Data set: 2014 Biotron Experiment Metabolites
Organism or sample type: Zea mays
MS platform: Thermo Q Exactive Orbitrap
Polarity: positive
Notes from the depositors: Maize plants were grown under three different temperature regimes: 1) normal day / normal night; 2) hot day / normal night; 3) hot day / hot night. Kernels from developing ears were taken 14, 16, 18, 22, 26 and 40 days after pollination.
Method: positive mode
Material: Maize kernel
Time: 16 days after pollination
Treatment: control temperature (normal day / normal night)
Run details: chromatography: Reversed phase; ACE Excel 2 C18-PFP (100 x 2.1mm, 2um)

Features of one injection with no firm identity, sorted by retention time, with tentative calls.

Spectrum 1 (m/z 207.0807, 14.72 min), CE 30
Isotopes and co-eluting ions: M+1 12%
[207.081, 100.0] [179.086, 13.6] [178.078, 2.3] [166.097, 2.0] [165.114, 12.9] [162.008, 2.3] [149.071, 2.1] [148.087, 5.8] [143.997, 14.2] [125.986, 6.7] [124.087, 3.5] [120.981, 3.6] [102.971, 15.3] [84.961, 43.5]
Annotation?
Likely calcium adduct ion: CaC9H15N2O+.

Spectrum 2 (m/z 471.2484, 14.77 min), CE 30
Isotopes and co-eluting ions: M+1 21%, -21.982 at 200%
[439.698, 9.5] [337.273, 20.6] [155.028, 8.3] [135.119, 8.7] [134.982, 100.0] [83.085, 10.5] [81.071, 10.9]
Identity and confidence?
Low-mass fragments fit 83.085 C6H11+, 81.071 C6H9+.

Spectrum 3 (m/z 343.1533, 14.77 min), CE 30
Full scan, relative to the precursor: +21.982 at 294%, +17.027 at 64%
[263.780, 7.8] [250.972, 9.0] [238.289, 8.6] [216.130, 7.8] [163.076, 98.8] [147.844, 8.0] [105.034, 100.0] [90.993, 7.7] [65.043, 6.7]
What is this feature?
Unassigned.
